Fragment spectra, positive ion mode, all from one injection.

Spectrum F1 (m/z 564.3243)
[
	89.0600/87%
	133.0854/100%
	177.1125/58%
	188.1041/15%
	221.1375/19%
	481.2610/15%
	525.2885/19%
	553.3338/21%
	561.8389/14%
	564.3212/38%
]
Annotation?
Low-mass fragments fit 89.0600 C4H9O2+. Often a marker: 89.0600 (polyethylene glycol unit); isomers are possible. Retention time: 3.3 min.

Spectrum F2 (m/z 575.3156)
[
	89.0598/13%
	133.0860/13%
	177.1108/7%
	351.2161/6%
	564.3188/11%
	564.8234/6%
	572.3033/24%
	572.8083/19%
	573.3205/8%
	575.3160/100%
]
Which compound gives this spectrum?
Low-mass fragments fit 133.0860 C6H13O3+, 89.0598 C4H9O2+. Often a marker: 133.0860 (polyethylene glycol unit), 89.0598 (polyethylene glycol unit); isomers are possible. Retention time: 3.3 min.

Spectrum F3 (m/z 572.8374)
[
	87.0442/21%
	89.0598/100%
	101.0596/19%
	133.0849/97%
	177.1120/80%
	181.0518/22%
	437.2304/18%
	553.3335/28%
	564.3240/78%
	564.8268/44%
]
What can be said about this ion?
Low-mass fragments fit 101.0596 C5H9O2+, 89.0598 C4H9O2+, 87.0442 C4H7O2+. Often a marker: 89.0598 (polyethylene glycol unit); isomers are possible. Retention time: 3.3 min.

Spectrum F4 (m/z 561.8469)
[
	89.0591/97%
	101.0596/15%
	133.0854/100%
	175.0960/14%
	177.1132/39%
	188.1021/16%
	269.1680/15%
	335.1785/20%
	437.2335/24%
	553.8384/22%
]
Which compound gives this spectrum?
Low-mass fragments fit 101.0596 C5H9O2+, 89.0591 C4H9O2+. Often a marker: 89.0591 (polyethylene glycol unit); isomers are possible. Retention time: 3.3 min.

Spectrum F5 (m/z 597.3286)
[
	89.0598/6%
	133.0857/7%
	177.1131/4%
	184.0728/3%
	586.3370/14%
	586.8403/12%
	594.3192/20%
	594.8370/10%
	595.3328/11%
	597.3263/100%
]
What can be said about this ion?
Low-mass fragments fit 133.0857 C6H13O3+, 89.0598 C4H9O2+. Often a marker: 133.0857 (polyethylene glycol unit), 89.0598 (polyethylene glycol unit); isomers are possible. Retention time: 3.3 min.

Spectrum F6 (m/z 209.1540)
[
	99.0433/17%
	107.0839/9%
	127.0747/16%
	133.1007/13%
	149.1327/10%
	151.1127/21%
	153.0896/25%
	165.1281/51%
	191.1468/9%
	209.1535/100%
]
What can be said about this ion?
Likely formula C13H20O2 ([M+H]+, ion C13H21O2+). A better scan would help confirm this. (p = 0.78). Retention time: 3.3 min.
Peak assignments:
m/z 209.1535 precursor
m/z 165.1281 C11H17O+ (C2H4O lost)
m/z 149.1327 C11H17+ (C2H4O2 lost)
m/z 133.1007 C10H13+ (C3H8O2 lost)
m/z 127.0747 C7H11O2+ (C6H10 lost)
m/z 99.0433 C5H7O2+ (C8H14 lost)

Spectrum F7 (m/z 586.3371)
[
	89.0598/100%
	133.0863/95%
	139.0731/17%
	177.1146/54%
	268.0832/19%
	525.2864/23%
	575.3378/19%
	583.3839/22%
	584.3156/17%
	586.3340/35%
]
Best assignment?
Low-mass fragments fit 133.0863 C6H13O3+, 89.0598 C4H9O2+. Often a marker: 133.0863 (polyethylene glycol unit), 89.0598 (polyethylene glycol unit); isomers are possible. Retention time: 3.3 min.

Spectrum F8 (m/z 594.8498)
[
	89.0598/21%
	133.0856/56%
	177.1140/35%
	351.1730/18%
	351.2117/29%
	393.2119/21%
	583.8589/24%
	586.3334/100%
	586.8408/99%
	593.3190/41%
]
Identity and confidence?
Low-mass fragments fit 133.0856 C6H13O3+, 89.0598 C4H9O2+. Often a marker: 133.0856 (polyethylene glycol unit), 89.0598 (polyethylene glycol unit); isomers are possible. Retention time: 3.3 min.

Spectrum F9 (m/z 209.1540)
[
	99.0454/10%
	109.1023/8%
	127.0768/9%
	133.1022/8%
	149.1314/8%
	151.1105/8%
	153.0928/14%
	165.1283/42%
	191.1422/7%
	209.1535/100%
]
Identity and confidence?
Ion formula C13H21O2+; adduct and structure open. A better scan would help confirm this. Retention time: 3.3 min.

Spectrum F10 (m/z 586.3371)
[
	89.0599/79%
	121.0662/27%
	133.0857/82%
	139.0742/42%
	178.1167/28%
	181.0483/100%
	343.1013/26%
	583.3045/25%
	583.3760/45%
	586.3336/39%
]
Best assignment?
Low-mass fragments fit 133.0857 C6H13O3+, 89.0599 C4H9O2+. Often a marker: 133.0857 (polyethylene glycol unit), 89.0599 (polyethylene glycol unit); isomers are possible. Retention time: 3.3 min.

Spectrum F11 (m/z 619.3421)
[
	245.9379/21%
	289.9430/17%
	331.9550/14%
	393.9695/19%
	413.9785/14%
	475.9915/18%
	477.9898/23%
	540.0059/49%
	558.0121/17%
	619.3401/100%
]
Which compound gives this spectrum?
No annotation. Retention time: 3.4 min.

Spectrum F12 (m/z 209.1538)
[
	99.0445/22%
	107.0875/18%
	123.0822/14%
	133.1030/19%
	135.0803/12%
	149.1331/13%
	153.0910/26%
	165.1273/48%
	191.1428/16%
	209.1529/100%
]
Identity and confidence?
Ion formula C13H21O2+; adduct and structure open. A better scan would help confirm this. (p = 0.97). Retention time: 3.4 min.
Peak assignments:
m/z 209.1529 precursor
m/z 191.1428 C13H19O+ (H2O lost)
m/z 165.1273 C11H17O+ (C2H4O lost)
m/z 153.0910 C9H13O2+ (C4H8 lost)
m/z 149.1331 C11H17+ (C2H4O2 lost)
m/z 135.0803 C9H11O+ (C4H10O lost)
m/z 99.0445 C5H7O2+ (C8H14 lost)

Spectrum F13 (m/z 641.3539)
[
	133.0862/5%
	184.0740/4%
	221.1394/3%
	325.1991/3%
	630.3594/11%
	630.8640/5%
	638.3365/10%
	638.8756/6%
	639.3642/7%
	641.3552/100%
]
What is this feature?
Low-mass fragments fit 133.0862 C6H13O3+. Often a marker: 133.0862 (polyethylene glycol unit); isomers are possible. Retention time: 3.4 min.

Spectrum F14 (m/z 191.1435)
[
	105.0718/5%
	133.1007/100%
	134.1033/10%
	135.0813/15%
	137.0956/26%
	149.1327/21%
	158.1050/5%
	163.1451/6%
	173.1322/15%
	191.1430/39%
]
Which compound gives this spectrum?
Ion formula C13H19O+; adduct and structure open. A better scan would help confirm this. (p = 0.96). Retention time: 3.4 min.
Peak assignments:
m/z 191.1430 precursor
m/z 173.1322 C13H17+ (H2O lost)
m/z 149.1327 C11H17+ (C2H2O lost)
m/z 137.0956 C9H13O+ (C4H6 lost)
m/z 133.1007 C10H13+ (C3H6O lost)

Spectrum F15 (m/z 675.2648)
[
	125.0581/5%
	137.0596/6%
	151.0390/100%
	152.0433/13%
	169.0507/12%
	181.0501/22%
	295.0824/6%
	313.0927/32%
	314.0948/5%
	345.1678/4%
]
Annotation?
Tentative composition C34H43O14+. A better scan would help confirm this. (p = 0.85). Retention time: 3.4 min.
Peak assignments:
m/z 345.1678 C20H25O5+
m/z 313.0927 C14H17O8+
m/z 181.0501 C9H9O4+
m/z 151.0390 C8H7O3+
m/z 137.0596 C8H9O2+
Possible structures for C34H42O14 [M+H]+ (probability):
COc1cc(CC(CO)C(CO)Cc2ccc(OC3OC(COC(=O)c4ccc(O)c(OC)c4)C(O)C(O)C3O)c(OC)c2)ccc1O (15%)
not listed (85%)
